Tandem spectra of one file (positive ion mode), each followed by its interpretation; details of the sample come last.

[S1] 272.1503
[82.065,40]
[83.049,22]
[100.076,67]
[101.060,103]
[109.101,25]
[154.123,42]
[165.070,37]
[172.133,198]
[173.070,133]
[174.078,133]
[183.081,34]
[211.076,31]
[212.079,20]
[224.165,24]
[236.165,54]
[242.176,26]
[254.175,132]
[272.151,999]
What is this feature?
By mass alone: 174.078 C8H8N5+, 172.133 C9H18NO2+, 154.123 C9H16NO+, 109.101 C8H13+, 101.060 C5H9O2+, 100.076 C5H10NO+, 83.049 C5H7O+, 82.065 C5H8N+. tR 197 s.

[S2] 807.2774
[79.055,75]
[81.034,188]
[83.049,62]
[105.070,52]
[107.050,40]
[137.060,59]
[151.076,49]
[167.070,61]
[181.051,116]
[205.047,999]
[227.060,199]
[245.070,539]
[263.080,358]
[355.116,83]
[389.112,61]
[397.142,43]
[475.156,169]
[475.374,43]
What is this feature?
By mass alone: 105.070 C8H9+, 83.049 C5H7O+, 81.034 C5H5O+, 79.055 C6H7+. tR 196 s.

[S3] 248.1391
[71.086,30] <C5H11+ (loss of C8H7N3O2)>
[109.065,24] <C7H9O+ (loss of C6H9N3O)>
[111.081,26] <C7H11O+ (loss of C6H7N3O)>
[123.080,32] <C8H11O+ (loss of C5H7N3O)>
[131.086,32] <C10H11+ (loss of C3H7N3O2)>
[135.080,30] <C9H11O+ (loss of C4H7N3O)>
[149.059,46] <C7H7N3O+•>
[150.066,271] <C7H8N3O+ (loss of C6H10O)>
[159.081,39] <C11H11O+ (loss of C2H7N3O)>
[171.117,24]
[187.075,30] <C12H11O2+ (loss of CH7N3)>
[189.091,24] <C12H13O2+ (loss of CH5N3)>
[189.127,67]
[191.107,49] <C12H15O2+ (loss of CH3N3)>
[207.138,24]
[217.086,38]
[231.138,40] <C13H17N3O+•>
[248.140,999] <precursor>
What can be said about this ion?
[M+H]+ of C13H17N3O2; best candidate, uncertain: 3,N4-4-Oxo-(2E)-nonenal-cytosine, CCCCCC(=O)Cc1cnc2cc[nH]c(=O)n12. (p = 0.52). tR 193 s.
Possible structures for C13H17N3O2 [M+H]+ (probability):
- 3,N4-4-Oxo-(2E)-nonenal-cytosine, CCCCCC(=O)Cc1cnc2cc[nH]c(=O)n12: 52%
- 2-ethyl-N-(2-oxo-1,3-dihydrobenzimidazol-5-yl)butanamide, CCC(CC)C(=O)Nc1ccc2[nH]c(=O)[nH]c2c1: 4%
- not listed: 44%

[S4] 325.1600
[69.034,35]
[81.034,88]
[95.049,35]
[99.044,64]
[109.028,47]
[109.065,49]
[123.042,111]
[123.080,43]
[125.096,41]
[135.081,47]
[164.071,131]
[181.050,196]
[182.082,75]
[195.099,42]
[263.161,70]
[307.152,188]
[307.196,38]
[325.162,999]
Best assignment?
By mass alone: 135.081 C9H11O+, 123.080 C8H11O+, 109.065 C7H9O+, 109.028 C6H5O2+, 99.044 C5H7O2+, 95.049 C6H7O+, 81.034 C5H5O+, 69.034 C4H5O+. tR 187 s.

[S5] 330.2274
[60.045,115]
[81.070,121] <C6H9+>
[95.086,159] <C7H11+>
[109.065,105] <C7H9O+>
[123.080,117] <C8H11O+>
[137.060,310] <C8H9O2+ (loss of C9H23NO3)>
[140.107,224]
[151.075,151] <C9H11O2+ (loss of C8H21NO3)>
[154.123,211] <C9H16NO+ (loss of C8H16O4)>
[158.118,648] <C8H16NO2+ (loss of C9H16O3)>
[172.133,616] <C9H18NO2+ (loss of C8H14O3)>
[175.064,108]
[209.117,293]
[267.159,573] <C15H23O4+ (loss of C2H9NO)>
[269.081,299]
[315.086,999]
[316.091,165]
[330.227,159] <precursor>
Identity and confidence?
Best ion formula, uncertain: C17H32NO5+. This spectrum alone may not be enough to confirm it. (p = 0.60). tR 189 s.

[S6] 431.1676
[81.070,20]
[86.097,55]
[95.049,35]
[123.044,71] <C7H7O2+>
[125.096,32]
[147.044,33]
[151.039,58] <C8H7O3+>
[181.050,21]
[189.053,37]
[219.063,90] <C10H12NaO4+>
[234.087,999] <C11H15NaO4+•>
[235.091,81]
[243.031,60]
[261.042,679]
[262.045,64]
[279.053,32]
[413.124,60]
[431.168,992] <precursor>
Which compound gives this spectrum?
[M+Na]+ of C21H28O8; best candidate, uncertain: COc1cc(C(O)C(CO)Oc2c(OC)cc(CCCO)cc2OC)ccc1O. (p = 0.60). tR 197 s.
Possible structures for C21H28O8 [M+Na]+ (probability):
- COc1cc(C(O)C(CO)Oc2c(OC)cc(CCCO)cc2OC)ccc1O: 60%
- COc1cc(C(O)CCO)cc(Oc2c(OC)cc(CCCO)cc2OC)c1O: 3%
- not listed: 37%

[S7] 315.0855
[95.049,44] <C6H7O+>
[95.085,69]
[99.044,46] <C5H7O2+>
[121.065,41] <C8H9O+ (loss of C9H6O5)>
[123.044,62] <C7H7O2+ (loss of C10H8O4)>
[137.060,42] <C8H9O2+ (loss of C9H6O4)>
[163.039,95] <C9H7O3+ (loss of C8H8O3)>
[208.052,206] <C14H8O2+•>
[236.047,97] <C15H8O3+•>
[254.057,119] <C15H10O4+•>
[255.102,50]
[265.085,79]
[269.081,481] <C16H13O4+ (loss of CH2O2)>
[282.052,60] <C16H10O5+•>
[283.097,79]
[287.091,48] <C16H15O5+ (loss of CO)>
[297.113,55]
[315.086,999] <precursor>
Best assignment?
[M+H]+ of C17H14O6; probably Pisatin, COc1ccc2c(c1)OCC1(O)c3cc4c(cc3OC21)OCO4 or a near isomer. (p = 0.81). tR 192 s.
Possible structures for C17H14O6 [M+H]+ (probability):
- Pisatin, COc1ccc2c(c1)OCC1(O)c3cc4c(cc3OC21)OCO4: 39%
- Gliricidol, COc1ccc2c(c1)OCC1Oc3cc(O)ccc3C(=O)C21O: 5%
- not listed: 56%

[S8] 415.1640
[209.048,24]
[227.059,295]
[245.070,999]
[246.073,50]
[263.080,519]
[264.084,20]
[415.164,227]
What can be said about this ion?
Candidate ion formulas, none certain: C17H27N4O6S+ (96% of fragment height). tR 196 s.

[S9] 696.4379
[73.065,23]
[87.044,164] <C4H7O2+>
[89.060,999] <C4H9O2+ (*CCOCCO)>
[90.063,22]
[107.070,21]
[131.070,43] <C6H11O3+>
[133.086,528]
[175.097,23]
[177.112,111] <C8H17O4+ (*CCOCCOCCOCCO)>
Best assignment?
Likely HO-PEG15-OH, OCCOCCOCCOCCOCCOCCOCCOCCOCCOCCOCCOCCOCCOCCOCCO (C30H62O16, [M+NH4]+). Class: Organooxygen compounds. (p = 0.89). tR 189 s.
Possible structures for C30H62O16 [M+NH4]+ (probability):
- HO-PEG15-OH, OCCOCCOCCOCCOCCOCCOCCOCCOCCOCCOCCOCCOCCOCCOCCO: 89%
- not listed: 11%

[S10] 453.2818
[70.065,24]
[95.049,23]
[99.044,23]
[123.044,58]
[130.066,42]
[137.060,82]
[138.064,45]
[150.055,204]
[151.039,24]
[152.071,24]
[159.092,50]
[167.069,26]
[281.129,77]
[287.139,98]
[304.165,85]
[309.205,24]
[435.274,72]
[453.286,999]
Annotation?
By mass alone: 159.092 C10H11N2+, 152.071 C8H10NO2+, 130.066 C9H8N+, 123.044 C7H7O2+, 99.044 C5H7O2+, 95.049 C6H7O+, 70.065 C4H8N+. tR 188 s.

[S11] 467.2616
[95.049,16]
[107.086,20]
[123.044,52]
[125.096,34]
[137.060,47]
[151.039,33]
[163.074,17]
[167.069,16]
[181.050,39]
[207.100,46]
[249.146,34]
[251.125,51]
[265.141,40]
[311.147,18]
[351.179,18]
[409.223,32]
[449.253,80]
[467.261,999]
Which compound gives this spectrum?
Neutral losses: H2O to 449.253. By mass alone: 107.086 C8H11+, 95.049 C6H7O+. tR 196 s.

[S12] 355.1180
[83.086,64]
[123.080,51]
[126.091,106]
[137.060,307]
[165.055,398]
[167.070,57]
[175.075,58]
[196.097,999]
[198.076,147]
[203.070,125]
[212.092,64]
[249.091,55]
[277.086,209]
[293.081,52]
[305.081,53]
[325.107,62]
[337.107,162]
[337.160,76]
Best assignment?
Best ion formula, uncertain: C20H19O6+. tR 187 s.

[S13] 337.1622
[81.070,27] <C6H9+>
[93.070,24] <C7H9+>
[99.044,48] <C5H7O2+>
[107.085,38] <C8H11+>
[109.065,44] <C7H9O+>
[111.081,32] <C7H11O+>
[123.042,48] <C5H8NaO2+>
[123.081,25] <C8H11O+>
[125.060,30] <C7H9O2+>
[125.096,34]
[135.081,25] <C9H11O+>
[142.050,23]
[149.096,27] <C10H13O+ (loss of C6H13NaO5)>
[167.107,26] <C10H15O2+ (loss of C6H11NaO4)>
[293.173,25] <C15H26NaO4+ (loss of CO2)>
[319.153,95] <C16H24NaO5+ (loss of H2O)>
[319.193,36]
[337.163,999] <precursor>
Identity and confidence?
Best ion formula, uncertain: C16H26NaO6+. (p = 0.83). tR 195 s.

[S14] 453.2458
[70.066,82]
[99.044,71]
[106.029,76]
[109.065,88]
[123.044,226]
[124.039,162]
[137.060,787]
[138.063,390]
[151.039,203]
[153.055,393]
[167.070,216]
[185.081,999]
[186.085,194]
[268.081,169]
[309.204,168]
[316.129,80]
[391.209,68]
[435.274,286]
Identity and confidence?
By mass alone: 153.055 C8H9O3+, 124.039 C6H6NO2+, 123.044 C7H7O2+, 109.065 C7H9O+, 99.044 C5H7O2+, 70.066 C4H8N+. tR 187 s.

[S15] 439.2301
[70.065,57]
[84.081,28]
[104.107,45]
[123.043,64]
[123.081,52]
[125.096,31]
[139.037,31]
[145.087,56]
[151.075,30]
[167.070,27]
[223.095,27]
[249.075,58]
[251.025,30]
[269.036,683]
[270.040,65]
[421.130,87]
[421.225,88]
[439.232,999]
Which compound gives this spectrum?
By mass alone: 145.087 C7H13O3+, 123.081 C8H11O+, 104.107 C5H14NO+, 70.065 C4H8N+. tR 195 s.

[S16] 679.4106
[67.055,25]
[79.055,37]
[81.034,106] <C5H5O+>
[83.049,33]
[87.044,151] <C4H7O2+>
[89.060,999] <C4H9O2+>
[95.050,35]
[105.070,25]
[107.070,25]
[131.070,36]
[131.086,22]
[133.086,446]
[167.071,22]
[177.112,87] <C8H17O4+>
[184.073,22]
[205.086,21]
[322.081,21]
Which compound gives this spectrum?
[M+H]+ of C30H62O16; best candidate, uncertain: HO-PEG15-OH, OCCOCCOCCOCCOCCOCCOCCOCCOCCOCCOCCOCCOCCOCCOCCO. (p = 0.56). tR 191 s.
Possible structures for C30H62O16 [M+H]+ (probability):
- HO-PEG15-OH, OCCOCCOCCOCCOCCOCCOCCOCCOCCOCCOCCOCCOCCOCCOCCO: 56%
- not listed: 44%

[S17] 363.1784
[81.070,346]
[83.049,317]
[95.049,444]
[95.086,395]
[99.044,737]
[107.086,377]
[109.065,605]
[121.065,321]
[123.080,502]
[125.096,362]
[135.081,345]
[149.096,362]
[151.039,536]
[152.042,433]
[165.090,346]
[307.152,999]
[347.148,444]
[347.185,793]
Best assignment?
By mass alone: 149.096 C10H13O+, 135.081 C9H11O+, 123.080 C8H11O+, 121.065 C8H9O+, 109.065 C7H9O+, 107.086 C8H11+, 99.044 C5H7O2+, 95.086 C7H11+, 95.049 C6H7O+, 83.049 C5H7O+, 81.070 C6H9+. tR 188 s.

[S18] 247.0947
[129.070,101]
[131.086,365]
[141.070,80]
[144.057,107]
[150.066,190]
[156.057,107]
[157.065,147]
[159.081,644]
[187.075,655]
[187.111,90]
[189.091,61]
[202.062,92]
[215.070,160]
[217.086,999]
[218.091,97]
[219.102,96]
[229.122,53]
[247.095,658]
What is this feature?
By mass alone: 141.070 C11H9+, 131.086 C10H11+, 129.070 C10H9+. tR 191 s.

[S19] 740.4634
[73.065,23]
[87.044,195] <C4H7O2+>
[89.060,999] <C4H9O2+ (*CCOCCO)>
[107.070,22]
[131.070,50] <C6H11O3+>
[133.086,538]
[175.096,23]
[177.112,116] <C8H17O4+ (*CCOCCOCCOCCO)>
[447.347,29]
Annotation?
Likely HO-PEG16-OH, OCCOCCOCCOCCOCCOCCOCCOCCOCCOCCOCCOCCOCCOCCOCCOCCO (C32H66O17, [M+NH4]+). Class: Organooxygen compounds. (p = 0.84). tR 194 s.
Possible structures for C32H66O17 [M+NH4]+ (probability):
- HO-PEG16-OH, OCCOCCOCCOCCOCCOCCOCCOCCOCCOCCOCCOCCOCCOCCOCCOCCO: 84%
- not listed: 16%

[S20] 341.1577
[81.070,21] <C6H9+>
[89.060,63] <C4H9O2+>
[95.086,20] <C7H11+>
[97.065,30] <C6H9O+>
[99.044,36] <C5H7O2+>
[109.065,28] <C7H9O+>
[123.080,26] <C8H11O+>
[125.096,20]
[133.086,22]
[137.060,83] <C8H9O2+>
[165.091,23] <C10H13O2+ (loss of C5H13NaO5)>
[175.039,37] <C10H7O3+ (loss of C5H19NaO4)>
[175.075,22] <C11H11O2+ (loss of C4H15NaO5)>
[267.157,252] <C13H24NaO4+ (loss of C2H2O3)>
[291.102,27]
[305.139,23]
[323.184,26]
[341.158,999] <precursor>
What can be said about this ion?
Best ion formula, uncertain: C15H26NaO7+. This spectrum alone may not be enough to confirm it. (p = 0.53). tR 193 s.

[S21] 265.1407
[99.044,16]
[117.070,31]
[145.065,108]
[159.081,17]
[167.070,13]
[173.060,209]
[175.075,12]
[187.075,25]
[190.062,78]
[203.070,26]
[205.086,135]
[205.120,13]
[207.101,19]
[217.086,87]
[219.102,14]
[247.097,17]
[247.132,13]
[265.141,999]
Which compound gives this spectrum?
By mass alone: 99.044 C5H7O2+. tR 190 s.

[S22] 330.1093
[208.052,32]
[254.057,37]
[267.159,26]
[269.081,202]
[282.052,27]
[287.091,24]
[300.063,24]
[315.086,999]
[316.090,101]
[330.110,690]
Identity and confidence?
Likely metal adduct ion. (p = 0.59). tR 192 s.

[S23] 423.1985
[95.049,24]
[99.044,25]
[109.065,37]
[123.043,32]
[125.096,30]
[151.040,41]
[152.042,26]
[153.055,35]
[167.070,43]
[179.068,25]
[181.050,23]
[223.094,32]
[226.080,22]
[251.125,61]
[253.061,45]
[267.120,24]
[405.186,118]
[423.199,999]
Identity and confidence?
By mass alone: 153.055 C8H9O3+, 109.065 C7H9O+, 99.044 C5H7O2+, 95.049 C6H7O+. tR 195 s.

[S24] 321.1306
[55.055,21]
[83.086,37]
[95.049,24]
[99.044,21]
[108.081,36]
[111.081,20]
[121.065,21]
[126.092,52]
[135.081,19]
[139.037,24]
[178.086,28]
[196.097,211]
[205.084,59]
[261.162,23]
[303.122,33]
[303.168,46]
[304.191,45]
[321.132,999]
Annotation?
Ion formula C15H22NaO6+; adduct and structure open. This scan alone may not settle the call. tR 188 s.

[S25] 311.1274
[121.028,141] <C7H5O2+ (loss of C12H14O2)>
[125.096,66]
[152.995,137]
[162.979,104]
[180.990,345]
[199.076,97] <C13H11O2+ (loss of C6H8O2)>
[209.096,66] <C15H13O+ (loss of C4H6O3)>
[211.076,417] <C14H11O2+ (loss of C5H8O2)>
[212.078,65]
[219.081,164] <C16H11O+ (loss of C3H8O3)>
[225.091,131] <C15H13O2+ (loss of C4H6O2)>
[237.091,999] <C16H13O2+ (loss of C3H6O2)>
[238.094,78]
[249.091,94] <C17H13O2+ (loss of C2H6O2)>
[251.107,93] <C17H15O2+ (loss of C2H4O2)>
[275.105,112]
[293.115,85]
[311.126,106] <precursor>
Which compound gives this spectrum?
Ion C19H19O4+, likely [M+H]+ of C19H18O4; structure open. (p = 0.83). tR 193 s.
Possible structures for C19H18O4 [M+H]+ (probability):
- O=C1CCc2ccc(O)c(c2)-c2cc(ccc2O)CCC2OC12: 9%
- O=C1C=CC(O)Cc2ccc(O)c(c2)-c2cc(ccc2O)CC1: 7%
- O=C1C=CCCc2ccc(O)c(c2)-c2cc(ccc2O)CC1O: 5%
- O=C1Cc2ccc(O)c(c2)-c2cc(ccc2O)CCCC2OC12: 5%
- not listed: 74%

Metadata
Sample origin: Homo sapiens
Mass spectrometer: Q Exactive
Swab type: S3
Extract: 90% methanol
Material: feces
Method: C18 RP-UHPLC Q Exactive positive
Dataset: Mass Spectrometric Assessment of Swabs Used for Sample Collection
